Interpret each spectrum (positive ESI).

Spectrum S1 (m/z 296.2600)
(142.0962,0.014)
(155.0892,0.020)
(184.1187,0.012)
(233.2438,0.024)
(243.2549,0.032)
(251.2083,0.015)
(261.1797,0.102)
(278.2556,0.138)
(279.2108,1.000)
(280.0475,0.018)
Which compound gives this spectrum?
Tentative composition C18H34NO2+. Much of the strong signal is not assigned to this ion. tR 9.0 min.

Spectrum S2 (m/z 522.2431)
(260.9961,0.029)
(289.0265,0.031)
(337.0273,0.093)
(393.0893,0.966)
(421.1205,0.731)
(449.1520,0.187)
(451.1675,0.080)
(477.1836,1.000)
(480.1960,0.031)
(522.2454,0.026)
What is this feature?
Mass differences fit C2H7N to 477.1836. Formula candidates: C32H32N3O4+, score 0.50. tR 11.0 min.

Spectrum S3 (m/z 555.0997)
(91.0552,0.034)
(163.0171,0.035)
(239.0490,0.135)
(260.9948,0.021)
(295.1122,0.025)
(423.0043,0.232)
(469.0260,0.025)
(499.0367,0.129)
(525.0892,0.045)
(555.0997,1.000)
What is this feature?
Mass differences fit CH2O to 525.0892, C4H8 to 499.0367. Low-mass fragments fit 91.0552 C7H7+. tR 8.8 min.

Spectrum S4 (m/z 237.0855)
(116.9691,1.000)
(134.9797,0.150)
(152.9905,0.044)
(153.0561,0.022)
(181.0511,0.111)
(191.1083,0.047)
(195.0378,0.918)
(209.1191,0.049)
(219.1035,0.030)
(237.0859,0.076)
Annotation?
Likely calcium adduct ion: CaC8H21O3S+. tR 10.5 min.

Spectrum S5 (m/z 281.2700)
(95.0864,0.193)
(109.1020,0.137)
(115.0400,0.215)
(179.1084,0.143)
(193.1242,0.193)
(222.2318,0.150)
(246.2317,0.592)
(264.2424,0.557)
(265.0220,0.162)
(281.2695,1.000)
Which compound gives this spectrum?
Mass differences fit NH3 to 264.2424, H2O + NH3 to 246.2317. tR 10.5 min.

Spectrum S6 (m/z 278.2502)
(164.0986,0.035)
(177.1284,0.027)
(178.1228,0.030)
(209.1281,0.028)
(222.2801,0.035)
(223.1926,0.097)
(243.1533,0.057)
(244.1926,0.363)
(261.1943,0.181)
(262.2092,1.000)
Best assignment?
The ion is C18H32NO+. This scan alone may not settle the call. Much of the strong signal is not assigned to this ion. tR 9.9 min.

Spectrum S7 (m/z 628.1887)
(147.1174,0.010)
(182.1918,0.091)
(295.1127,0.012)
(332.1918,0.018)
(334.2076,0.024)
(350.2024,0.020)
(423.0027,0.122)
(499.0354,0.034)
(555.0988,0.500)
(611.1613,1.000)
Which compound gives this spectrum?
Mass differences fit NH3 to 611.1613. Formula candidates: C22H34N3O18+, score 0.72. Under C22H34N3O18+: fragment formulas: 611.1613 C22H31N2O18+, 555.0988 C18H23N2O18+, 423.0027 C8H11N2O18+, 182.1918 C12H24N+. tR 9.9 min.

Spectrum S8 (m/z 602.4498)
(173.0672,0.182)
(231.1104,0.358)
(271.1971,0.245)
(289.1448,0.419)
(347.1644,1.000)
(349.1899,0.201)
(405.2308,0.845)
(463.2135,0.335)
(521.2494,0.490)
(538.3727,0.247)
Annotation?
Tentative composition C29H64NO11+. This scan alone may not settle the call. tR 9.5 min.

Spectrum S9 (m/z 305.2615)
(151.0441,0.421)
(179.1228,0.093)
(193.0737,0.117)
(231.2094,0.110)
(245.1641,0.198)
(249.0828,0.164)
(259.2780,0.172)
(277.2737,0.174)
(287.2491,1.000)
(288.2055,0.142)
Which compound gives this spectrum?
Likely formula C19H32N2O ([M+H]+, ion C19H33N2O+). tR 9.8 min.

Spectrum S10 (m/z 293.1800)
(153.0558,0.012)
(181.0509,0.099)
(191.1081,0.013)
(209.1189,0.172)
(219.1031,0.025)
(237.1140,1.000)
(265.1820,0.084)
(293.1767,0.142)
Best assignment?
Tentative composition C17H25O4+. tR 10.0 min.
Peaks:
181.0509 C9H9O4+ (C8H16 lost)
209.1189 C12H17O3+ (C5H8O lost)
237.1140 C13H17O4+ (C4H8 lost)
265.1820 C16H25O3+ (CO lost)
293.1767 precursor

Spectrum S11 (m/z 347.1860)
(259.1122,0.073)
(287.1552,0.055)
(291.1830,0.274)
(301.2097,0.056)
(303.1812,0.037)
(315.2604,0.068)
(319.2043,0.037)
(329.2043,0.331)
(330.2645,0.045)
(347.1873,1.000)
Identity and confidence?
Tentative composition C18H28NaO5+. This ion alone may not settle the call. tR 9.4 min.

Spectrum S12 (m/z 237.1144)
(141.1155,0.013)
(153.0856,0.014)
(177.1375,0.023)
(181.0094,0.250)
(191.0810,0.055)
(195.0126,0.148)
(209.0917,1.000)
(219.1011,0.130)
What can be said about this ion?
The ion is C13H17O4+. This scan alone may not settle the call. Much of the strong signal is not assigned to this ion. tR 9.3 min.

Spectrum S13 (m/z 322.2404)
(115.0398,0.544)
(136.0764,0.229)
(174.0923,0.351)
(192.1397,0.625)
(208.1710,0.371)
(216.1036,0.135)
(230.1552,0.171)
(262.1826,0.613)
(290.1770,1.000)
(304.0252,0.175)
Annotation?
Tentative composition C19H32NO3+. This scan alone may not settle the call. tR 10.0 min.
Peaks:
115.0398 C5H7O3+
136.0764 C8H10NO+ (C11H22O2 lost)
174.0923 C11H12NO+ (C8H20O2 lost)
192.1397 C12H18NO+ (C7H14O2 lost)
208.1710 C13H22NO+ (C6H10O2 lost)
262.1826 C16H24NO2+ (C3H8O lost)

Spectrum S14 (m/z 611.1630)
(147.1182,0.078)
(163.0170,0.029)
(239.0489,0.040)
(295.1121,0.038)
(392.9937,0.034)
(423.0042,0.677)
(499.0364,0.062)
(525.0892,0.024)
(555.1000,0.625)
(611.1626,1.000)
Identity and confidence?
Mass differences fit C4H8 to 555.1000. Formula candidates: C25H32NaO16+, score 0.80. Top candidate: [M+Na]+ of C25H32O16. Under C25H32NaO16+: assigned ions: 555.1000 C21H24NaO16+, 499.0364 C17H16NaO16+, 423.0042 C11H12NaO16+, 392.9937 C10H10NaO15+, 147.1182 C11H15+. tR 8.7 min.

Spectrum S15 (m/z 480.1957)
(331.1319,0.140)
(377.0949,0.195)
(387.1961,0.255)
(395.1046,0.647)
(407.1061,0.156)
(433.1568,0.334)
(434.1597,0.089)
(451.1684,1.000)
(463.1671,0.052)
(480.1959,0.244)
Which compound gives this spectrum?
No annotation. tR 9.0 min.

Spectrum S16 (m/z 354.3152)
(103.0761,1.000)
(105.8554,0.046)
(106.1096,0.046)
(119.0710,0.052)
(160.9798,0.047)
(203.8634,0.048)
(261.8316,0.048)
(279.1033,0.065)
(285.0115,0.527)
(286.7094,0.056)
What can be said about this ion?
Low-mass fragments fit 119.0710 C5H11O3+, 103.0761 C5H11O2+. tR 8.7 min.

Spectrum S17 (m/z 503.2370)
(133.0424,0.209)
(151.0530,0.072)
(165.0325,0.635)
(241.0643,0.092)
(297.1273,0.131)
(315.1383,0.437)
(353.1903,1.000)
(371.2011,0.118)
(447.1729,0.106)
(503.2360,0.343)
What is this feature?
Mass differences fit C4H8 to 447.1729. Formula candidates: C24H41O7P2+, score 0.84. Top candidate: [M+H]+ of C24H40O7P2. Under C24H41O7P2+: peaks explained: 447.1729 C20H33O7P2+, 353.1903 C19H30O4P+, 297.1273 C15H22O4P+, 241.0643 C11H14O4P+, 165.0325 C5H10O4P+, 151.0530 C5H12O3P+. tR 10.8 min.

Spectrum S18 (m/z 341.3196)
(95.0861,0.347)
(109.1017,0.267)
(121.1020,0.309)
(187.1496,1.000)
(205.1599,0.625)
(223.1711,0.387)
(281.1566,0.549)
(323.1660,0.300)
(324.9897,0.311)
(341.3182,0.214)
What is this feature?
Low-mass fragments fit 121.1020 C9H13+, 109.1017 C8H13+, 95.0861 C7H11+. tR 10.3 min.

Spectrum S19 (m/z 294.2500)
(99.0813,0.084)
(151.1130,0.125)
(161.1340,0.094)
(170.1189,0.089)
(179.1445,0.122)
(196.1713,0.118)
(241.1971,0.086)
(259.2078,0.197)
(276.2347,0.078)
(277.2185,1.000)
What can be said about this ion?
Unknown. tR 11.1 min.

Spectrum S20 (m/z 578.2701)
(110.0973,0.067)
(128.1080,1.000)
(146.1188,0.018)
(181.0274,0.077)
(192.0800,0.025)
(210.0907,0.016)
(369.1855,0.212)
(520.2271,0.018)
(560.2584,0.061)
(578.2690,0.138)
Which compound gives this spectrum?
Formula candidates: C26H46NO9P2+, score 0.58. Top candidate: [M+H]+ of C26H45NO9P2. Under C26H46NO9P2+: fragments: 560.2584 C26H44NO8P2+, 369.1855 C19H30O5P+, 181.0274 C5H10O5P+, 128.1080 C7H14NO+, 110.0973 C7H12N+. tR 9.1 min.

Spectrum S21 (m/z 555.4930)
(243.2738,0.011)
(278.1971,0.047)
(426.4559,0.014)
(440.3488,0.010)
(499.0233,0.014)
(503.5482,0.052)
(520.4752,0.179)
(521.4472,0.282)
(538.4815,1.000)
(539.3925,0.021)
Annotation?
Tentative composition C36H63N2O2+. This ion alone may not settle the call. tR 9.9 min.

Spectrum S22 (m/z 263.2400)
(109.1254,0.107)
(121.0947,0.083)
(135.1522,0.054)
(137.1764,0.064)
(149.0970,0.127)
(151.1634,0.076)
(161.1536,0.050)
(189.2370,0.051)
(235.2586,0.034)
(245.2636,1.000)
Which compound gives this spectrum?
The ion is C18H31O+. This scan alone may not settle the call. Much of the strong signal is not assigned to this ion. tR 10.5 min.

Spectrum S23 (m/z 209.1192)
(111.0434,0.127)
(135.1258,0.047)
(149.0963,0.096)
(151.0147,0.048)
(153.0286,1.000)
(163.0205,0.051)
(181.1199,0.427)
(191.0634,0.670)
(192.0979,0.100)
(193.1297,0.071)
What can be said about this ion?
The ion is C12H17O3+. This scan alone may not settle the call. Much of the strong signal is not assigned to this ion. tR 9.3 min.

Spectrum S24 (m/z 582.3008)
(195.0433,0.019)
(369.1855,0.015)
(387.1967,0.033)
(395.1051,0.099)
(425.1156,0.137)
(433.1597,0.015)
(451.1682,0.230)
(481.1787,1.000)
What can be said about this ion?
Unknown. tR 10.1 min.

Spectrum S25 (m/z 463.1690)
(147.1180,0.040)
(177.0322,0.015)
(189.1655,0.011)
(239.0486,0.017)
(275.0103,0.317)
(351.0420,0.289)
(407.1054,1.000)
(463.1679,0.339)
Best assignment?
Mass differences fit C4H8 to 407.1054. Formula candidates: C20H33O8P2+, score 0.31. tR 9.0 min.

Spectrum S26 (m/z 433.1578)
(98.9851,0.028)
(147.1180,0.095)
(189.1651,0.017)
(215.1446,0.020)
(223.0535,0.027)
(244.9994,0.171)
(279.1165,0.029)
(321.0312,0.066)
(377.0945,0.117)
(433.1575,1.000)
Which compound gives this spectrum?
Mass differences fit C4H8 to 377.0945. Low-mass fragments fit 147.1180 C11H15+. Formula candidates: C19H31O7P2+, score 0.44; C24H27NaO4P+, score 0.12. tR 9.7 min.

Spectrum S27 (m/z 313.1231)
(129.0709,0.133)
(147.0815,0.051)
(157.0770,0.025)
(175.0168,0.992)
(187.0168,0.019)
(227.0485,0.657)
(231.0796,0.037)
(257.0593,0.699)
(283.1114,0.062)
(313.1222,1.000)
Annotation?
Mass differences fit C4H8 to 257.0593. Formula candidates: C15H22O5P+, score 0.50; C16H22ClO4+, score 0.09. Top candidate: [M+H]+ of C15H21O5P. Under C15H22O5P+: assigned ions: 283.1114 C14H20O4P+, 257.0593 C11H14O5P+, 227.0485 C10H12O4P+, 175.0168 C6H8O4P+, 147.0815 C10H11O+, 129.0709 C10H9+. tR 10.4 min.

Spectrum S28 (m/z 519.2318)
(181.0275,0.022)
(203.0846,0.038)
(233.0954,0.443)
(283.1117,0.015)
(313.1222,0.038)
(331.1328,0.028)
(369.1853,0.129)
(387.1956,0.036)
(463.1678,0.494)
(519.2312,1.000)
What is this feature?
Mass differences fit C4H8 to 463.1678. Formula candidates: C24H41O8P2+, score 0.39. tR 10.8 min.

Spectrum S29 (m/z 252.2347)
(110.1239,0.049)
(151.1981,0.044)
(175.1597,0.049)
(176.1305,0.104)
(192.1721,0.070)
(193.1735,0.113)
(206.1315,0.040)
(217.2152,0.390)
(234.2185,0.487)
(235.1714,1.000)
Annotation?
Tentative composition C16H30NO+. This ion alone may not settle the call. Much of the strong signal is not assigned to this ion. tR 10.6 min.

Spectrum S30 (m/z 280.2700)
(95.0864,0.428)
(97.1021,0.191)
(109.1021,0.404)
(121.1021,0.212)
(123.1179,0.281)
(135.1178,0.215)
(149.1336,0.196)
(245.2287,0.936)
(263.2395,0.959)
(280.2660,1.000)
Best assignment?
Not annotated. tR 11.0 min.

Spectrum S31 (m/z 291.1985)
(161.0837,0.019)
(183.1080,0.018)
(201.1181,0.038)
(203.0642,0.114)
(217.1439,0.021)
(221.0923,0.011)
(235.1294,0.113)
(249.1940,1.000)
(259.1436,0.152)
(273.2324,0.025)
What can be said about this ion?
The ion is C18H27O3+. This scan alone may not settle the call. Much of the strong signal is not assigned to this ion. tR 10.9 min.

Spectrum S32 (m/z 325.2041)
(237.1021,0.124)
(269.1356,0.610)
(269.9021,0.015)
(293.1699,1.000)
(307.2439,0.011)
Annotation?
Tentative composition C18H29O5+. This scan alone may not settle the call. Much of the strong signal is not assigned to this ion. tR 9.2 min.

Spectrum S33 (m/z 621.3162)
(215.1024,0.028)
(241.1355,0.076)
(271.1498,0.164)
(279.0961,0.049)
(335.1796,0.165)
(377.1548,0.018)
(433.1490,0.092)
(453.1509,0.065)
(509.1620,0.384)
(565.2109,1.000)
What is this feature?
The ion is C33H51O7P2+. This scan alone may not settle the call. Much of the strong signal is not assigned to this ion. tR 10.7 min.

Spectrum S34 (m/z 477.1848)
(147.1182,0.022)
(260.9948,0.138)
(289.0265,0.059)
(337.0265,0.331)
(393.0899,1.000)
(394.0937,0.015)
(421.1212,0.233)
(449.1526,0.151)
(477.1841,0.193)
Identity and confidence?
Mass differences fit C2H4 to 449.1526, C4H8 to 421.1212. Formula candidates: C22H29N4O6S+, score 0.31. tR 10.9 min.

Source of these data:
Organism or sample type: Mus musculus
Instrument: LTQ Orbitrap Velos
Preparation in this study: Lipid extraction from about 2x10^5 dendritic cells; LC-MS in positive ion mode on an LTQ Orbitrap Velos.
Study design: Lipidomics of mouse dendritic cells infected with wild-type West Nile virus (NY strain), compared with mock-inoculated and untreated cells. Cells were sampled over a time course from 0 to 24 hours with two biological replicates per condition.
Run details: time: 12 h; treatment: mock inoculum; method: lipidomics, positive mode, LTQ Orbitrap Velos; material: dendritic cells
Dataset: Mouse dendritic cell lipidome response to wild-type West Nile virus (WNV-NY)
